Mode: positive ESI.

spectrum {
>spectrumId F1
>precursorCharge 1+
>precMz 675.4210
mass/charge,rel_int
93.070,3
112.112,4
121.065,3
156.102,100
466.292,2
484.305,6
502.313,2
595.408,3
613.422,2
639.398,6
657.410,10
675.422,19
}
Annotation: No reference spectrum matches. Tentative formulas, best first: C37H59N2O9+ 0.65. If right, neutral C37H58N2O9, [M+H]+. Under C37H59N2O9+: fragment formulas: 657.410 C37H57N2O8+, 639.398 C37H55N2O7+, 484.305 C29H42NO5+, 156.102 C8H14NO2+. Precursor loses H2O to 657.410. Retention 425 s.

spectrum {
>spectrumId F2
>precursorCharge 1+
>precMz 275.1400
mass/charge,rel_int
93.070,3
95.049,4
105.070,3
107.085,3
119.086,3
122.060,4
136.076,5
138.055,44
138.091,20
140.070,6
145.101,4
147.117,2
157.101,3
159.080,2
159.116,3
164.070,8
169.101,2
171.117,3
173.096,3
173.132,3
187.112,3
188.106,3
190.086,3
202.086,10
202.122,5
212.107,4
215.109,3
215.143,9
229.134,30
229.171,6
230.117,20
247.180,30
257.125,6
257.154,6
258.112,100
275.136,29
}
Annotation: Ion C15H19N2O3+, likely [M+H]+ of C15H18N2O3; structure open. Retention 432 s.
Fragment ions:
m/z 275.136 C15H19N2O3+ (precursor)
m/z 258.112 C15H16NO3+ loss of NH3
m/z 230.117 C14H16NO2+ loss of CH3NO
m/z 212.107 C14H14NO+ loss of CH5NO2
m/z 202.122 C13H16NO+ loss of C2H3NO2
m/z 202.086 C12H12NO2+ loss of C3H7NO
m/z 164.070 C9H10NO2+
m/z 140.070 C7H10NO2+
m/z 138.091 C8H12NO+
m/z 138.055 C7H8NO2+
m/z 136.076 C8H10NO+
m/z 122.060 C7H8NO+

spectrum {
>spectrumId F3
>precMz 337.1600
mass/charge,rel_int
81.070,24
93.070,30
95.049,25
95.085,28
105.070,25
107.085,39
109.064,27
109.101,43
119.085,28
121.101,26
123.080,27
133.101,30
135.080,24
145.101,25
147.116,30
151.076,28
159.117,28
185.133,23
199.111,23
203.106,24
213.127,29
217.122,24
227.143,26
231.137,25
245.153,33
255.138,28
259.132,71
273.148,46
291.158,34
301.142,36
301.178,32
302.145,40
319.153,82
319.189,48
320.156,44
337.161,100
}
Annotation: Likely calcium adduct ion: CaC13H31NO4S+. Retention 416 s.

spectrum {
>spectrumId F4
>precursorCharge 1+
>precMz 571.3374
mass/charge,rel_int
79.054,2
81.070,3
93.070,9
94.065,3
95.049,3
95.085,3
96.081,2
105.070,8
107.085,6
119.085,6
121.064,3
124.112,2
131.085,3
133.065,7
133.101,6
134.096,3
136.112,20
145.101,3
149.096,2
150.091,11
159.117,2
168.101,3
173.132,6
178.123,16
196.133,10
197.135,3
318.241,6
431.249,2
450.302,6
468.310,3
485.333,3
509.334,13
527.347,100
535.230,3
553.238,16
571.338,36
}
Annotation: Ion C32H47N2O7+, likely [M+H]+ of C32H46N2O7; structure open. Retention 408 s.
Fragment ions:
m/z 571.338 C32H47N2O7+ (precursor)
m/z 527.347 C31H47N2O5+ loss of CO2
m/z 318.241 C20H32NO2+
m/z 196.133 C11H18NO2+
m/z 178.123 C11H16NO+
m/z 173.132 C13H17+
m/z 150.091 C9H12NO+
m/z 136.112 C9H14N+
m/z 133.065 C9H9O+
m/z 119.085 C9H11+
m/z 107.085 C8H11+
m/z 105.070 C8H9+
m/z 93.070 C7H9+

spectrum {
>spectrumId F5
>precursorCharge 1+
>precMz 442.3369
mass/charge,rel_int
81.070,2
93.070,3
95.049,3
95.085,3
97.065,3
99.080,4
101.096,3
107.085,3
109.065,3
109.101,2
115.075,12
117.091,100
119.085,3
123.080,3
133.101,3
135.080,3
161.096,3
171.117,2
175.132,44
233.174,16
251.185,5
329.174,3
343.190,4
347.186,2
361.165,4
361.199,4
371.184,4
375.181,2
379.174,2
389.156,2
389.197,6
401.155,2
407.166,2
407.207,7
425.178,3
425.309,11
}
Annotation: [M+NH4]+ of C21H44O8, probably PPG (7), CC(O)COC(C)COC(C)COC(C)COC(C)COC(C)COC(C)CO. Class: Organooxygen compounds. Retention 423 s.
Chance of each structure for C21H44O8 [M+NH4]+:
PPG (7), CC(O)COC(C)COC(C)COC(C)COC(C)COC(C)COC(C)CO: 0.73
CC(O)COCC(C)OCC(C)OCC(C)OCC(C)OCC(C)OCC(C)O: 0.04
none of these: 0.23
Fragment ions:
m/z 425.309 C21H45O8+ loss of NH3
m/z 251.185 C12H27O5+
m/z 233.174 C12H25O4+
m/z 175.132 C9H19O3+
m/z 117.091 C6H13O2+
m/z 115.075 C6H11O2+
m/z 99.080 C6H11O+

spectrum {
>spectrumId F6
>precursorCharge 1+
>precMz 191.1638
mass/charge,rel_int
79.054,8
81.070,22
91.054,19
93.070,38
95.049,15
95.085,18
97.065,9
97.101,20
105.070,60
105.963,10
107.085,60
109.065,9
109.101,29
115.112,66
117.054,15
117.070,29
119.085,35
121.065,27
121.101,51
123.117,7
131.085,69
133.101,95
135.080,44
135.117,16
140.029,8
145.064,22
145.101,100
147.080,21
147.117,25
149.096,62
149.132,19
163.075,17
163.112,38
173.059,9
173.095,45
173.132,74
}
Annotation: Best ion formula, uncertain: C10H23O3+. A better scan would help confirm this. Retention 409 s.

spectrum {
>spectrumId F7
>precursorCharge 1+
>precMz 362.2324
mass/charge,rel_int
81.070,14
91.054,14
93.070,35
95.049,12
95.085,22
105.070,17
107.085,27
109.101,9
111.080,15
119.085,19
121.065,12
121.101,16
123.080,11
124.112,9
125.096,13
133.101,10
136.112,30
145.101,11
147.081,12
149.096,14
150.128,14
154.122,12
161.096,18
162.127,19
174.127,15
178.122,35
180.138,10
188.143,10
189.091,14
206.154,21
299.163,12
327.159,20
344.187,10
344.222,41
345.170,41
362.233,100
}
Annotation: Ion C21H32NO4+, likely [M+H]+ of C21H31NO4; structure open. Retention 415 s.
Fragment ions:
m/z 362.233 C21H32NO4+ (precursor)
m/z 344.222 C21H30NO3+ loss of H2O
m/z 299.163 C19H23O3+ loss of C2H9NO
m/z 206.154 C13H20NO+
m/z 189.091 C12H13O2+
m/z 188.143 C13H18N+
m/z 180.138 C11H18NO+
m/z 178.122 C11H16NO+
m/z 174.127 C12H16N+
m/z 162.127 C11H16N+
m/z 161.096 C11H13O+
m/z 154.122 C9H16NO+
m/z 150.128 C10H16N+
m/z 149.096 C10H13O+
m/z 147.081 C10H11O+
m/z 136.112 C9H14N+
m/z 125.096 C8H13O+
m/z 124.112 C8H14N+
m/z 123.080 C8H11O+
m/z 121.065 C8H9O+
m/z 119.085 C9H11+
m/z 111.080 C7H11O+
m/z 109.101 C8H13+
m/z 107.085 C8H11+
m/z 105.070 C8H9+
m/z 95.085 C7H11+
m/z 95.049 C6H7O+
m/z 93.070 C7H9+
m/z 91.054 C7H7+
m/z 81.070 C6H9+

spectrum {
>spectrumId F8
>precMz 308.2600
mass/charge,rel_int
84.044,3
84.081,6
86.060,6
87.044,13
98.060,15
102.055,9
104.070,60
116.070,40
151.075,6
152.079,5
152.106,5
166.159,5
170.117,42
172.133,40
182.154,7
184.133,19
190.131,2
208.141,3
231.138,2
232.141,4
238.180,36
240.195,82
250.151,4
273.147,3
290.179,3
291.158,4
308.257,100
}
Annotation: Best ion formula, uncertain: C19H34NO2+. Retention 421 s.
Fragment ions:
m/z 308.257 C19H34NO2+ (precursor)
m/z 240.195 C14H26NO2+ loss of C5H8
m/z 238.180 C14H24NO2+ loss of C5H10
m/z 184.133 C10H18NO2+
m/z 182.154 C11H20NO+
m/z 172.133 C9H18NO2+
m/z 170.117 C9H16NO2+
m/z 166.159 C11H20N+
m/z 152.106 C9H14NO+
m/z 151.075 C9H11O2+
m/z 116.070 C5H10NO2+
m/z 104.070 C4H10NO2+
m/z 102.055 C4H8NO2+
m/z 98.060 C5H8NO+
m/z 87.044 C4H7O2+
m/z 86.060 C4H8NO+
m/z 84.081 C5H10N+

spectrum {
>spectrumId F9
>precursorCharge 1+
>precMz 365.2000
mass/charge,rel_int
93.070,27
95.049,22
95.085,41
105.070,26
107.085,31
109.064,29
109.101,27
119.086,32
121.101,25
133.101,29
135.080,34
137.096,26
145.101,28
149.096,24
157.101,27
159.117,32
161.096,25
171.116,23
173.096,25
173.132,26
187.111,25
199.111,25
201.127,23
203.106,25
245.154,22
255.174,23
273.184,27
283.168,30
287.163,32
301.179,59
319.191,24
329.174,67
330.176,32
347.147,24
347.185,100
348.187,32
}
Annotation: Likely calcium adduct ion: CaC16H36NO3Cl+. A better scan would help confirm this. Retention 425 s.

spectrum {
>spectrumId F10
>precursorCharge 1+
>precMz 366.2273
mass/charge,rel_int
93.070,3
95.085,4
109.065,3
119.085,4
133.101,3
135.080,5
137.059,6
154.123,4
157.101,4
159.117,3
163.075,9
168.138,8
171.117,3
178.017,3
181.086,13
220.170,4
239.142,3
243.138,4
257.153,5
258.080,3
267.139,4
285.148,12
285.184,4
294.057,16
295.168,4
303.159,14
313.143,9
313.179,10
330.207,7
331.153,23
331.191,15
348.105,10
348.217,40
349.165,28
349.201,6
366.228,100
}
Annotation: Best ion formula, uncertain: C20H32NO5+. Retention 414 s.
Fragment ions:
m/z 366.228 C20H32NO5+ (precursor)
m/z 349.201 C20H29O5+ loss of NH3
m/z 348.217 C20H30NO4+ loss of H2O
m/z 331.191 C20H27O4+ loss of H2O + NH3
m/z 313.179 C20H25O3+ loss of 2 H2O + NH3
m/z 303.159 C18H23O4+ loss of C2H9NO
m/z 295.168 C20H23O2+ loss of H9NO3
m/z 285.184 C19H25O2+ loss of CH7NO3
m/z 285.148 C18H21O3+ loss of C2H11NO2
m/z 257.153 C17H21O2+
m/z 239.142 C17H19O+
m/z 220.170 C14H22NO+
m/z 181.086 C10H13O3+
m/z 171.117 C13H15+
m/z 168.138 C10H18NO+
m/z 163.075 C10H11O2+
m/z 159.117 C12H15+
m/z 157.101 C12H13+
m/z 154.123 C9H16NO+
m/z 137.059 C8H9O2+
m/z 135.080 C9H11O+
m/z 119.085 C9H11+
m/z 109.065 C7H9O+
m/z 95.085 C7H11+
m/z 93.070 C7H9+

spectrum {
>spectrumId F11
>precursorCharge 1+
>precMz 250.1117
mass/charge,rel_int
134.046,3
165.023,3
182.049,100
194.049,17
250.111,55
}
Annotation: [M+H]+ of C11H15N5S; best candidate, uncertain: N-(3-methylbut-2-enyl)-2-methylsulfanyl-7H-purin-6-amine, CSc1nc(NCC=C(C)C)c2[nH]cnc2n1. Retention 426 s.
Chance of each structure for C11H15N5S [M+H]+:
N-(3-methylbut-2-enyl)-2-methylsulfanyl-7H-purin-6-amine, CSc1nc(NCC=C(C)C)c2[nH]cnc2n1: 0.61
none of these: 0.39
Fragment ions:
m/z 250.111 C11H16N5S+ (precursor)
m/z 194.049 C7H8N5S+ loss of C4H8
m/z 182.049 C6H8N5S+ loss of C5H8

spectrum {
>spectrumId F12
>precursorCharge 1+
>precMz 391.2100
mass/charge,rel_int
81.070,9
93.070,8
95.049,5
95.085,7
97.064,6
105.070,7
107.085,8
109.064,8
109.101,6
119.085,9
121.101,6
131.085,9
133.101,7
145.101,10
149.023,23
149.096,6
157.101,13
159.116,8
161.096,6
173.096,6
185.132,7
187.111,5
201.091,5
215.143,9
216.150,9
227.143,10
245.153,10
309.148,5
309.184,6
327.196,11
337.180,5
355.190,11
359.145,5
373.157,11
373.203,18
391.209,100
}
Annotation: Best ion formula, uncertain: C22H31O6+. Retention 434 s.
Fragment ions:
m/z 391.209 C22H31O6+ (precursor)
m/z 355.190 C22H27O4+ loss of 2 H2O
m/z 337.180 C22H25O3+ loss of 3 H2O
m/z 327.196 C21H27O3+ loss of CH2O2 + H2O
m/z 309.184 C21H25O2+ loss of CH6O4
m/z 309.148 C20H21O3+ loss of C2H10O3
m/z 245.153 C16H21O2+
m/z 227.143 C16H19O+
m/z 216.150 C15H20O+•
m/z 215.143 C15H19O+
m/z 201.091 C13H13O2+
m/z 187.111 C13H15O+
m/z 185.132 C14H17+
m/z 173.096 C12H13O+
m/z 161.096 C11H13O+
m/z 159.116 C12H15+
m/z 157.101 C12H13+
m/z 149.096 C10H13O+
m/z 149.023 C8H5O3+
m/z 131.085 C10H11+
m/z 119.085 C9H11+
m/z 109.101 C8H13+
m/z 109.064 C7H9O+
m/z 107.085 C8H11+
m/z 105.070 C8H9+
m/z 97.064 C6H9O+
m/z 95.085 C7H11+
m/z 95.049 C6H7O+
m/z 93.070 C7H9+
m/z 81.070 C6H9+

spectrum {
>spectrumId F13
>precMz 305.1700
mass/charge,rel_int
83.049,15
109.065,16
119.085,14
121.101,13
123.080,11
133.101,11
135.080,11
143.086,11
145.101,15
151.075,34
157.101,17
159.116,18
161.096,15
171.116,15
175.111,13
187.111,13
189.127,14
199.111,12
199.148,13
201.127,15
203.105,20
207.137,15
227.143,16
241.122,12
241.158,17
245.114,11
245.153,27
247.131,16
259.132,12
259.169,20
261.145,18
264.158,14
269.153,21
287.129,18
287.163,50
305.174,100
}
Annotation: Likely calcium adduct ion: CaC13H31NO2S+. Retention 397 s.

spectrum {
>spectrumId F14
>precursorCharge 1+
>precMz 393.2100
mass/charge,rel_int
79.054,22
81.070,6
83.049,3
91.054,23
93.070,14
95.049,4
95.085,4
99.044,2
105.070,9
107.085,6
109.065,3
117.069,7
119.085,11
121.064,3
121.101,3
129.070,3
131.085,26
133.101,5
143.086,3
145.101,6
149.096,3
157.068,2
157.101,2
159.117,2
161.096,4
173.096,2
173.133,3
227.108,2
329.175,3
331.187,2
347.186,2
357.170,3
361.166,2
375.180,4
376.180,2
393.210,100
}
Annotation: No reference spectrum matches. Tentative formulas, best first: C18H33O9+ 0.39. Fragments with one fitting formula: 173.133 C13H17+, 157.101 C12H13+, 149.096 C10H13O+, 143.086 C11H11+, 131.085 C10H11+, 129.070 C10H9+, 121.064 C8H9O+, 119.085 C9H11+, 117.069 C9H9+, 109.065 C7H9O+, 107.085 C8H11+, 105.070 C8H9+, 99.044 C5H7O2+, 95.085 C7H11+, 95.049 C6H7O+, 93.070 C7H9+, 91.054 C7H7+, 83.049 C5H7O+, 81.070 C6H9+, 79.054 C6H7+. Often a marker: 91.054 (benzyl or tropylium); isomers are possible. Retention 407 s.

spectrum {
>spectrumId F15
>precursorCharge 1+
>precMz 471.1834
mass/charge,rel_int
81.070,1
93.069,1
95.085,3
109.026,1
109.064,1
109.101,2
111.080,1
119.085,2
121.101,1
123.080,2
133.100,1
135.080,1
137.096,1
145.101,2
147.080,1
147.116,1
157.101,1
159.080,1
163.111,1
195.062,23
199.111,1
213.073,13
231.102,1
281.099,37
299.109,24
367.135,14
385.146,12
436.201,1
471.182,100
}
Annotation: [M+Na]+ of C20H32O11, probably CC(O)CC(=O)OC(C)CC(=O)OC(C)CC(=O)OC(C)CC(=O)OC(C)CC(=O)O. Class: Carboxylic acids and derivatives. Retention 431 s.
Chance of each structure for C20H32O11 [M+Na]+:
CC(O)CC(=O)OC(C)CC(=O)OC(C)CC(=O)OC(C)CC(=O)OC(C)CC(=O)O: 0.76
none of these: 0.24
Fragment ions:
m/z 471.182 C20H32NaO11+ (precursor)
m/z 385.146 C16H26NaO9+ loss of C4H6O2
m/z 367.135 C16H24NaO8+
m/z 299.109 C12H20NaO7+
m/z 281.099 C12H18NaO6+
m/z 213.073 C8H14NaO5+
m/z 195.062 C8H12NaO4+
m/z 123.080 C8H11O+
m/z 119.085 C9H11+
m/z 109.101 C8H13+
m/z 95.085 C7H11+

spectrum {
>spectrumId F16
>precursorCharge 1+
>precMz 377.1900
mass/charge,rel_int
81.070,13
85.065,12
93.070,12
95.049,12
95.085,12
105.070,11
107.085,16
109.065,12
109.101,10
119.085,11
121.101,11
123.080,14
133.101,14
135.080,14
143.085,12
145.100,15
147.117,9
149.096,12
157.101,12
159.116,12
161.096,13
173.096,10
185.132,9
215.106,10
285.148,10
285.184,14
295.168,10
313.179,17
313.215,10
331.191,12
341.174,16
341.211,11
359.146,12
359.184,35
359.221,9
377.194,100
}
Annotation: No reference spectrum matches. Formula: undetermined. Fragments with one fitting formula: 159.116 C12H15+, 157.101 C12H13+, 149.096 C10H13O+, 147.117 C11H15+, 143.085 C11H11+, 135.080 C9H11O+, 119.085 C9H11+, 109.101 C8H13+, 109.065 C7H9O+, 107.085 C8H11+, 105.070 C8H9+, 95.085 C7H11+, 95.049 C6H7O+, 93.070 C7H9+, 85.065 C5H9O+, 81.070 C6H9+. Retention 434 s.
